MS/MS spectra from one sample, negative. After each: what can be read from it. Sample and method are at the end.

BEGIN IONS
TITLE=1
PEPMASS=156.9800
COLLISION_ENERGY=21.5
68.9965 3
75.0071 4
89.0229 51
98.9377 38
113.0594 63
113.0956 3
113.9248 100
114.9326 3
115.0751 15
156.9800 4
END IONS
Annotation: Reads as inorganic or metal-containing ion. A better scan would help confirm this. The spectrum may be mixed. RT 1.0 min.

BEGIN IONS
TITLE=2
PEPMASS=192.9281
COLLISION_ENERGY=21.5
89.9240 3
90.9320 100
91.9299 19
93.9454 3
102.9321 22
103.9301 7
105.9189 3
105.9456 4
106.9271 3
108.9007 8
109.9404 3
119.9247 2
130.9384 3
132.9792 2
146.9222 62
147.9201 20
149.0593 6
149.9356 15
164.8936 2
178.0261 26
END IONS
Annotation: Reads as inorganic or metal-containing ion. RT 1.0 min.

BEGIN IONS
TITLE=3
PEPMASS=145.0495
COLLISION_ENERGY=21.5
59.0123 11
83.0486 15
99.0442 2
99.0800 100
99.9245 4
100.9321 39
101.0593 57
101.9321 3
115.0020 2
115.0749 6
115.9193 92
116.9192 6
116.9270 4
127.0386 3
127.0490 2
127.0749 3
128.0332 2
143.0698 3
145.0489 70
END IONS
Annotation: Reads as inorganic or metal-containing ion. A better scan would help confirm this. The spectrum may be mixed. RT 1.0 min.

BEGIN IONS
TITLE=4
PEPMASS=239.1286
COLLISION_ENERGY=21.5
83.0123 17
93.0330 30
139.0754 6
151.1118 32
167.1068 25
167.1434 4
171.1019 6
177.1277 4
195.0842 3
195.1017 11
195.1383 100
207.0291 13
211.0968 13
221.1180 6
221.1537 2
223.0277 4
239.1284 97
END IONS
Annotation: Likely formula C13H20O4 ([M-H]-, ion C13H19O4-). The spectrum may be mixed. RT 1.0 min.
Fragment ions: 239.1284: C13H19O4- (precursor); 221.1180: C13H17O3- loss of H2O; 211.0968: C11H15O4- loss of C2H4; 195.1383: C12H19O2- loss of CO2; 195.1017: C11H15O3- loss of C2H4O; 171.1019: C9H15O3- loss of C4H4O; 167.1068: C10H15O2- loss of C3H4O2; 151.1118: C10H15O- loss of C3H4O3; 139.0754: C8H11O2- loss of C5H8O2

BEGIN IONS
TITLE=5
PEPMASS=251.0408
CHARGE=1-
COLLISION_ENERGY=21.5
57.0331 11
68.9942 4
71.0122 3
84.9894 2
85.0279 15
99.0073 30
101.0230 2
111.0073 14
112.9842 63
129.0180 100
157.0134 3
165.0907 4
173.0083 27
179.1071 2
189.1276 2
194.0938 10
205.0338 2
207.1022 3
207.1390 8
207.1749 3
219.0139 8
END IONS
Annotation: Composition C8H11O9-; not identified further. RT 1.0 min.

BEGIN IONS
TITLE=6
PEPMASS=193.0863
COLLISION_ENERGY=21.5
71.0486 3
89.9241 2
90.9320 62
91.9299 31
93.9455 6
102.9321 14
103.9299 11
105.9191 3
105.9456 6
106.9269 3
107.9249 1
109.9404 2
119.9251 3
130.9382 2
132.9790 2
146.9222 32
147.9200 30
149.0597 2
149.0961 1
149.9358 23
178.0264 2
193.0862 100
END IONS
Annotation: Reads as inorganic or metal-containing ion. The spectrum may be mixed. RT 1.1 min.

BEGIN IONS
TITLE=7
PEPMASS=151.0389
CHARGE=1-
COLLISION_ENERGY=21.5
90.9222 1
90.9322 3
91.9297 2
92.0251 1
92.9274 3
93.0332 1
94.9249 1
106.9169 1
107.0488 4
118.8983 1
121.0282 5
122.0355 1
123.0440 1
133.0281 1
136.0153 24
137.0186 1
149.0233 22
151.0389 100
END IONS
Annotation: Neutral losses: CH2O to 121.0282, CO2 to 107.0488. RT 1.1 min.

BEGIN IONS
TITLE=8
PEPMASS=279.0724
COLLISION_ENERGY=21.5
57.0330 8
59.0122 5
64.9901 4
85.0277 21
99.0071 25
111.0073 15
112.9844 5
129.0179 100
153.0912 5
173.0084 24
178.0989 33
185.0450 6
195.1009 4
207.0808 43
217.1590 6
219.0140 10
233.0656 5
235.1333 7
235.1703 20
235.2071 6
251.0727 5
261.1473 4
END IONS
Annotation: Composition C10H15O9-; not identified further. A better scan would help confirm this. RT 1.1 min.

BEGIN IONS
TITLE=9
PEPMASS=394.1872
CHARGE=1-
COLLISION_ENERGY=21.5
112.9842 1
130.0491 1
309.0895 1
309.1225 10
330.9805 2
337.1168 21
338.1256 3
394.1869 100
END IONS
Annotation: Ion formula probably C20H28NO7-. A better scan would help confirm this. RT 1.1 min.
Fragment ions: 394.1869: C20H28NO7- (precursor); 337.1168: C16H19NO7-•; 309.1225: C15H19NO6-•

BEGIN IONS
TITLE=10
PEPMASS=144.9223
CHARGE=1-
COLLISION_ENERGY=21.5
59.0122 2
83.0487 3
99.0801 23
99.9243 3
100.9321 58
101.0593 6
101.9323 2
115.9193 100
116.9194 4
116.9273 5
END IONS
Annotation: Reads as inorganic or metal-containing ion. RT 1.1 min.

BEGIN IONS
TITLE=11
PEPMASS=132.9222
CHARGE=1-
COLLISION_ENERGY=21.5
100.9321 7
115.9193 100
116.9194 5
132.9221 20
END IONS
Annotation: Reads as inorganic or metal-containing ion. A better scan would help confirm this. RT 1.1 min.

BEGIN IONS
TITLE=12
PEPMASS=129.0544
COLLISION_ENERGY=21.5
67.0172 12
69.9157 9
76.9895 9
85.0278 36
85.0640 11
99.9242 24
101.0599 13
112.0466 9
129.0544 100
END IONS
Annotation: Neutral losses: CO to 101.0599, CO2 to 85.0640. The spectrum may be mixed. RT 1.1 min.

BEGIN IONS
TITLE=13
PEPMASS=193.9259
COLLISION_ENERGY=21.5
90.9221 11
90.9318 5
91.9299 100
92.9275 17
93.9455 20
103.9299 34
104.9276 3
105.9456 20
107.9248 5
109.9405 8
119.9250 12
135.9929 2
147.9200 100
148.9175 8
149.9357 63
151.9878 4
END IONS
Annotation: Reads as inorganic or metal-containing ion. RT 1.1 min.

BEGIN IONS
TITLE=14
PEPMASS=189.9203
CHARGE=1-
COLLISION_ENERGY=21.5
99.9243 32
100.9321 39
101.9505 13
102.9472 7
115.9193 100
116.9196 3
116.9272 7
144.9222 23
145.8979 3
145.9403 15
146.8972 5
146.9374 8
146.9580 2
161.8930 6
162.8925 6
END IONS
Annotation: Reads as inorganic or metal-containing ion. RT 1.1 min.

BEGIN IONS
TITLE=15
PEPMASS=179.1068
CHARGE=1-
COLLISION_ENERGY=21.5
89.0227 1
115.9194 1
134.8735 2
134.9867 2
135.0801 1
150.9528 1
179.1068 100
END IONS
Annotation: Reads as inorganic or metal-containing ion. A better scan would help confirm this. RT 1.1 min.

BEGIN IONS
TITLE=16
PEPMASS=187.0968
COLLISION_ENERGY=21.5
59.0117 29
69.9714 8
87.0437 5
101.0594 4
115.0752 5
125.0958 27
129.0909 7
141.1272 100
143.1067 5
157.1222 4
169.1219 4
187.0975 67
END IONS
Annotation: Ion formula probably C9H15O4-. The spectrum may be mixed. RT 1.2 min.

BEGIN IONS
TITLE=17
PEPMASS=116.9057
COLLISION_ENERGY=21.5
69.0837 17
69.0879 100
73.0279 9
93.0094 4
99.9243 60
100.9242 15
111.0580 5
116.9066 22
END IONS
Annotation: Reads as inorganic or metal-containing ion. A better scan would help confirm this. RT 1.2 min.

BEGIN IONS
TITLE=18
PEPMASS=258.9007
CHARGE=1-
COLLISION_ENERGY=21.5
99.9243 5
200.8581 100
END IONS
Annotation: Reads as inorganic or metal-containing ion. A better scan would help confirm this. RT 1.2 min.

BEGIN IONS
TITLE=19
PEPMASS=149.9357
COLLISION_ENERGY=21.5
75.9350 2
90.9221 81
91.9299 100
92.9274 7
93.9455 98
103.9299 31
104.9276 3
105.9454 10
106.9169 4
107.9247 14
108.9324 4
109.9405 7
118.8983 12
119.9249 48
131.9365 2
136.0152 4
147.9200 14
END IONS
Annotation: Reads as inorganic or metal-containing ion. RT 1.3 min.

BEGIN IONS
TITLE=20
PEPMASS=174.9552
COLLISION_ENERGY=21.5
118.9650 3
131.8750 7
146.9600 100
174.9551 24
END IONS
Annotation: Reads as inorganic or metal-containing ion. RT 1.3 min.

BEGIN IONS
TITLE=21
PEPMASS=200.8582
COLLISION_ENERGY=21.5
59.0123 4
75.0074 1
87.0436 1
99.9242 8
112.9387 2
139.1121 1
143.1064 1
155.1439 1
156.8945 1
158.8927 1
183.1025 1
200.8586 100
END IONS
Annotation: Reads as inorganic or metal-containing ion. A better scan would help confirm this. RT 1.3 min.

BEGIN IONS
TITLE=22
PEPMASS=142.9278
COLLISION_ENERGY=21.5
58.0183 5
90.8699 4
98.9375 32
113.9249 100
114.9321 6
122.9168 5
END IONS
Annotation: Reads as inorganic or metal-containing ion. A better scan would help confirm this. RT 1.3 min.

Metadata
Organism: Solanum lycopersicum
Instrument: Thermo Q Exactive Plus Orbitrap
Preparation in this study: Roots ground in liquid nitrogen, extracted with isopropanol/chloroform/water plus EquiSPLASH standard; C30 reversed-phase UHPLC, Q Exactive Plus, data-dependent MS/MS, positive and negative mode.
This injection: extract: isopropanol/chloroform/methanol lipid extraction; material: roots; treatment: hypoxia (48 h waterlogging); method: C30 reversed phase, negative mode; strain: Moneymaker
Study: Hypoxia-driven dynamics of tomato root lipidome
